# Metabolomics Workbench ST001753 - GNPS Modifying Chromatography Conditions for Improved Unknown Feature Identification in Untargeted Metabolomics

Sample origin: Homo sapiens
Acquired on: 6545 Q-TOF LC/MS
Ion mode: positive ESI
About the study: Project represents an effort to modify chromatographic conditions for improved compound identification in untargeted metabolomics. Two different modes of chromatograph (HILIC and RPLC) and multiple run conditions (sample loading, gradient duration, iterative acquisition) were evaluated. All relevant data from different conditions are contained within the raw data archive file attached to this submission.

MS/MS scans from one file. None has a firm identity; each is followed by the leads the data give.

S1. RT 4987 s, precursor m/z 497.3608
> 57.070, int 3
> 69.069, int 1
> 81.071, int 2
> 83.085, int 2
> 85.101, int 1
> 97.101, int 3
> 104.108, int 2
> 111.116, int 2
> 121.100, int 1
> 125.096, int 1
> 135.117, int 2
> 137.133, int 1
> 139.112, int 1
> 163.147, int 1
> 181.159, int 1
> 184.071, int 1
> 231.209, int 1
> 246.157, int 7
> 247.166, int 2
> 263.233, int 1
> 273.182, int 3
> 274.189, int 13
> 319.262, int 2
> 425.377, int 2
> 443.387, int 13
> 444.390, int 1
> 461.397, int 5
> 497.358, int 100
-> Fragments with one fitting formula: 163.147 C12H19+, 137.133 C10H17+, 135.117 C10H15+, 111.116 C8H15+, 104.108 C5H14NO+, 97.101 C7H13+, 85.101 C6H13+, 83.085 C6H11+, 81.071 C6H9+, 69.069 C5H9+, 57.070 C4H9+. No confident formula. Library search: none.

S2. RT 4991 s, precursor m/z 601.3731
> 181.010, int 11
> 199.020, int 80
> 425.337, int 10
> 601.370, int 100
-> Ion C33H54NaO8+, likely [M+Na]+ of C33H54O8; structure open. Estimated probability 0.82.
Chance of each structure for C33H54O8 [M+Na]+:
12% CC(C)CC(=O)CC(C)C1CCC2C3CCC4CC(OC5OC(C(=O)O)C(O)C(O)C5O)CCC4(C)C3CCC12C
88% other
Annotated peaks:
181.010: C6H6NaO5+
199.020: C6H8NaO6+
425.337: C27H46NaO2+ loss of C6H8O6
601.370: precursor

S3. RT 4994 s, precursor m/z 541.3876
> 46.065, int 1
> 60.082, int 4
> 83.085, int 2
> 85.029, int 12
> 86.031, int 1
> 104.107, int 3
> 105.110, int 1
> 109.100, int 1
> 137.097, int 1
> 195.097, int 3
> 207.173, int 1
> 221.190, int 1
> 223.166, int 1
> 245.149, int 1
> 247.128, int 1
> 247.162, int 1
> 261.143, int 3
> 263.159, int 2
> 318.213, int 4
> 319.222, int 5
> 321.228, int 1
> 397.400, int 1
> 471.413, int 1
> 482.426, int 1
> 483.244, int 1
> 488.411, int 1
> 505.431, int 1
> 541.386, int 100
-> Fragments with one fitting formula: 137.097 C9H13O+, 104.107 C5H14NO+, 85.029 C4H5O2+, 83.085 C6H11+, 60.082 C3H10N+, 46.065 C2H8N+. Often a marker: 104.107 (choline), 85.029 (the acylcarnitine marker); isomers are possible. No confident formula. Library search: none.

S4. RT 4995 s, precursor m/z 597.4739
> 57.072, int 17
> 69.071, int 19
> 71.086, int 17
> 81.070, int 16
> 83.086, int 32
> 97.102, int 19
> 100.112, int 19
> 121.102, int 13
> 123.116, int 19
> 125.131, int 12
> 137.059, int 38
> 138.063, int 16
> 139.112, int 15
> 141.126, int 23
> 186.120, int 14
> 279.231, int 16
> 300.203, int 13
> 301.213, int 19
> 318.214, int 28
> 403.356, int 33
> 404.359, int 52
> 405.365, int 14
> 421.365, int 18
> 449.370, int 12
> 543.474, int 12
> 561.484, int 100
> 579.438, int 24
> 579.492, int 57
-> Fragments with one fitting formula: 123.116 C9H15+, 121.102 C9H13+, 100.112 C6H14N+, 97.102 C7H13+, 83.086 C6H11+, 81.070 C6H9+, 71.086 C5H11+, 69.071 C5H9+. No confident formula. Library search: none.

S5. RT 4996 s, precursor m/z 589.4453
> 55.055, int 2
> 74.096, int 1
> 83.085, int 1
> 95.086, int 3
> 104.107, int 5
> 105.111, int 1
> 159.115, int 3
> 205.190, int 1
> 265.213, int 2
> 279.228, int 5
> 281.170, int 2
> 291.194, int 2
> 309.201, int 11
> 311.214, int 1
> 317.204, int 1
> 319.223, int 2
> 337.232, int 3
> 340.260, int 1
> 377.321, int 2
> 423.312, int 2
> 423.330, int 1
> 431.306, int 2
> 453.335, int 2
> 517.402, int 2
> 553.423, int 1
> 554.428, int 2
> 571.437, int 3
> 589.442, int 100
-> Neutral losses: 2 H2O to 553.423. Fragments with one fitting formula: 104.107 C5H14NO+, 95.086 C7H11+, 83.085 C6H11+, 74.096 C4H12N+, 55.055 C4H7+. Often a marker: 104.107 (choline); isomers are possible. No confident formula. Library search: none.

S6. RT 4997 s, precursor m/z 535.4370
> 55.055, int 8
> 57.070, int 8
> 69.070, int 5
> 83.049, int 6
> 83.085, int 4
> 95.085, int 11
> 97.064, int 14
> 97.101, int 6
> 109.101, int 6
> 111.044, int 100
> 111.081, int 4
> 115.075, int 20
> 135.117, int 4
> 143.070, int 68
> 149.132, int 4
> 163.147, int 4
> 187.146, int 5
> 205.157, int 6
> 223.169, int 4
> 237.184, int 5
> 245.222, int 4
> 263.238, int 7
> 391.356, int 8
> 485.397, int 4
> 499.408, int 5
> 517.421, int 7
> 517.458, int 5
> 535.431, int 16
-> Tentative formulas, best first: C33H59O5+ 0.77. The first would be C33H58O5 as [M+H]+. Under C33H59O5+: fragment formulas: 517.421 C33H57O4+, 391.356 C26H47O2+, 263.238 C18H31O+, 237.184 C15H25O2+, 223.169 C14H23O2+, 205.157 C14H21O+, 163.147 C12H19+, 149.132 C11H17+, 143.070 C7H11O3+, 135.117 C10H15+, 115.075 C6H11O2+, 111.081 C7H11O+, 111.044 C6H7O2+, 109.101 C8H13+, 97.101 C7H13+, 97.064 C6H9O+, 95.085 C7H11+, 83.085 C6H11+, 83.049 C5H7O+, 69.070 C5H9+, 57.070 C4H9+, 55.055 C4H7+. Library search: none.

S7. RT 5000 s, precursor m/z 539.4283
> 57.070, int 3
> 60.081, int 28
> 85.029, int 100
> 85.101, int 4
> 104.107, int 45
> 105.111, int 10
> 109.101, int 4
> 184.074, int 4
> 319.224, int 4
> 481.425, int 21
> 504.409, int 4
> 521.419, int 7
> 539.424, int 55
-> Fragments with one fitting formula: 104.107 C5H14NO+, 85.029 C4H5O2+, 60.081 C3H10N+. Often a marker: 104.107 (choline), 85.029 (the acylcarnitine marker); isomers are possible. No confident formula. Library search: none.

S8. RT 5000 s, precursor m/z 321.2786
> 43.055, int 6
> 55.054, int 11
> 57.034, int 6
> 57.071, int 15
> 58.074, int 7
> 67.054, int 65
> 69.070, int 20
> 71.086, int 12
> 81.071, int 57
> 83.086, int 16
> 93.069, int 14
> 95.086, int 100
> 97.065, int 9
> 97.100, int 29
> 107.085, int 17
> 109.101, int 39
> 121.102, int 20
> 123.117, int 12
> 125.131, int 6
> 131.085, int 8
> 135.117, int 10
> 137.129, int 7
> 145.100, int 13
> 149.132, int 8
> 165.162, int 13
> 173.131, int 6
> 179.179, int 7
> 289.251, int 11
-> A weak lead: FA 20:2;O methyl ester, C21H38O3, [M+H-H2O]+. Estimated probability 0.83.
Annotated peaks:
43.055: C3H7+
55.054: C4H7+
57.034: C3H5O+
57.071: C4H9+
67.054: C5H7+
69.070: C5H9+
71.086: C5H11+
81.071: C6H9+
83.086: C6H11+
93.069: C7H9+
95.086: C7H11+
97.065: C6H9O+
97.100: C7H13+
107.085: C8H11+
109.101: C8H13+
123.117: C9H15+ loss of C12H22O2
131.085: C10H11+ loss of C11H26O2
135.117: C10H15+ loss of C11H22O2
145.100: C11H13+ loss of C10H24O2
149.132: C11H17+ loss of C10H20O2
165.162: C12H21+ loss of C9H16O2
179.179: C13H23+ loss of C8H14O2
289.251: C20H33O+ loss of CH4O

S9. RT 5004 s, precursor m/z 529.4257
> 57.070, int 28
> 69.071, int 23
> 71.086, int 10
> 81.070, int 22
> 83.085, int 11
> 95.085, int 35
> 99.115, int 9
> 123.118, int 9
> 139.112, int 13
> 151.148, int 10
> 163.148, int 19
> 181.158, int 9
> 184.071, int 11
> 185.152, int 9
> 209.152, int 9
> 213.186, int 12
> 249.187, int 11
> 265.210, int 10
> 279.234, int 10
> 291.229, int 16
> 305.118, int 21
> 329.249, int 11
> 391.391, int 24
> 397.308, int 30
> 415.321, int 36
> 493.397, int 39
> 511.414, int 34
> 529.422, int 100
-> Neutral losses: H2O to 511.414. Fragments with one fitting formula: 163.148 C12H19+, 151.148 C11H19+, 99.115 C7H15+, 95.085 C7H11+, 83.085 C6H11+, 81.070 C6H9+, 71.086 C5H11+, 57.070 C4H9+. No confident formula. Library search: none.

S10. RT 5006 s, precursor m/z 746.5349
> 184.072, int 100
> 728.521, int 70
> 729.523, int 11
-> A weak lead: PC 32:2;O, C40H76NO9P, [M+H]+. Estimated probability 0.81.
Annotated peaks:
184.072: C5H15NO4P+
728.521: C40H75NO8P+ loss of H2O

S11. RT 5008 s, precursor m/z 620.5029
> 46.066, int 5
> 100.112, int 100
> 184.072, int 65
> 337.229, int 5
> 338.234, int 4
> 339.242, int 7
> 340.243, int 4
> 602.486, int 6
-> Fragments with one fitting formula: 100.112 C6H14N+, 46.066 C2H8N+. Tentative formulas, best first: C34H71NO6P+ 0.48. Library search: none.

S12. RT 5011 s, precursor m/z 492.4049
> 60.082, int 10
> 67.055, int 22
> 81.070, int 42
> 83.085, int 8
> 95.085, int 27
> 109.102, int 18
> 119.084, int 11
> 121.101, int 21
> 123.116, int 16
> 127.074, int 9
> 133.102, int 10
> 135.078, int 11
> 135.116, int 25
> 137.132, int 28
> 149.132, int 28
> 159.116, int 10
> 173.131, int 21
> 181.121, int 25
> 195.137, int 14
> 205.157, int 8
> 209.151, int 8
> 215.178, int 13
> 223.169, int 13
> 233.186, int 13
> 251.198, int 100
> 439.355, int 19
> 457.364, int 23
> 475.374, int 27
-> Ion C30H54NO4+, likely [M+NH4]+ of C30H50O4; structure open. Estimated probability 0.88.
Annotated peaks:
67.055: C5H7+
81.070: C6H9+
83.085: C6H11+
95.085: C7H11+
109.102: C8H13+
119.084: C9H11+
121.101: C9H13+
123.116: C9H15+
133.102: C10H13+
135.116: C10H15+
137.132: C10H17+
149.132: C11H17+
159.116: C12H15+
173.131: C13H17+
181.121: C11H17O2+
195.137: C12H19O2+
205.157: C14H21O+
215.178: C16H23+
223.169: C14H23O2+
251.198: C16H27O2+
439.355: C30H47O2+ loss of 2 H2O + NH3
457.364: C30H49O3+ loss of H2O + NH3
475.374: C30H51O4+ loss of NH3

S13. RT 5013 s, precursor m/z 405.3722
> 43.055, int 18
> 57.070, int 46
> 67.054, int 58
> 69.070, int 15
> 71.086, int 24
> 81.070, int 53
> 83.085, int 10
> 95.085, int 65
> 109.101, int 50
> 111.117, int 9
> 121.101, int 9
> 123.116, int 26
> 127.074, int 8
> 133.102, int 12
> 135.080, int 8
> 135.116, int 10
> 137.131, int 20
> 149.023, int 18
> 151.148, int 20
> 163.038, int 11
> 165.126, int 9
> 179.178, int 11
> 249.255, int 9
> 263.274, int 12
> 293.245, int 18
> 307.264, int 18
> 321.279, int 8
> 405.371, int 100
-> Ion C27H49O2+, likely [M+H]+ of C27H48O2; structure open. Estimated probability 0.85.
Annotated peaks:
43.055: C3H7+
57.070: C4H9+
67.054: C5H7+
69.070: C5H9+
71.086: C5H11+
81.070: C6H9+
83.085: C6H11+
95.085: C7H11+
109.101: C8H13+
111.117: C8H15+
121.101: C9H13+
123.116: C9H15+
127.074: C7H11O2+
133.102: C10H13+
135.080: C9H11O+
135.116: C10H15+
137.131: C10H17+
151.148: C11H19+
165.126: C11H17O+
179.178: C13H23+
249.255: C18H33+ loss of C9H16O2
263.274: C19H35+ loss of C8H14O2
293.245: C19H33O2+ loss of C8H16
307.264: C20H35O2+ loss of C7H14
321.279: C21H37O2+ loss of C6H12
405.371: precursor

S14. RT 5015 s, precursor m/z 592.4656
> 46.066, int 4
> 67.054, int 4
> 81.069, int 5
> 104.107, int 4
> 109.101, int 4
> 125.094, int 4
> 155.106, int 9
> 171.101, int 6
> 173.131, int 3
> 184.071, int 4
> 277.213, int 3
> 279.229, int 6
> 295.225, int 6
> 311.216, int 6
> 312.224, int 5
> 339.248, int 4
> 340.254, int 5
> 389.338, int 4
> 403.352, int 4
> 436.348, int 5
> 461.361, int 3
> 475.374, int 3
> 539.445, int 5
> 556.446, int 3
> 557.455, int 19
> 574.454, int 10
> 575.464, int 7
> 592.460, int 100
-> Neutral losses: H2O to 574.454, 2 H2O to 556.446. Fragments with one fitting formula: 109.101 C8H13+, 104.107 C5H14NO+, 67.054 C5H7+, 46.066 C2H8N+. Often a marker: 104.107 (choline); isomers are possible. No confident formula. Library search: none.

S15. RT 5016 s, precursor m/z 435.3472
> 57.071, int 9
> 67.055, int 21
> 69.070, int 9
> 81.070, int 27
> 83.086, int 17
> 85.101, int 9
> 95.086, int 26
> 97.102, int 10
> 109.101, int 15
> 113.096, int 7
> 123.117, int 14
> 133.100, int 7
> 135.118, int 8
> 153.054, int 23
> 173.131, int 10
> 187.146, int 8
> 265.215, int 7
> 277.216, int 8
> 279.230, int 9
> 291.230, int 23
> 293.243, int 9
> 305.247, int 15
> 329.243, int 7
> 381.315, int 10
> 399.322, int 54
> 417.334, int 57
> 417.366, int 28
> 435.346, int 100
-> Best ion formula, uncertain: C27H47O4+. A better scan would help confirm this. Estimated probability 0.79.
Annotated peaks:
57.071: C4H9+
67.055: C5H7+
69.070: C5H9+
81.070: C6H9+
83.086: C6H11+
85.101: C6H13+
95.086: C7H11+
97.102: C7H13+
109.101: C8H13+
113.096: C7H13O+
123.117: C9H15+
133.100: C10H13+
153.054: C8H9O3+
265.215: C17H29O2+ loss of C10H18O2
277.216: C18H29O2+ loss of C9H18O2
279.230: C18H31O2+ loss of C9H16O2
291.230: C19H31O2+ loss of C8H16O2
305.247: C20H33O2+ loss of C7H14O2
381.315: C27H41O+ loss of 3 H2O
399.322: C27H43O2+ loss of 2 H2O
417.334: C27H45O3+ loss of H2O
435.346: precursor
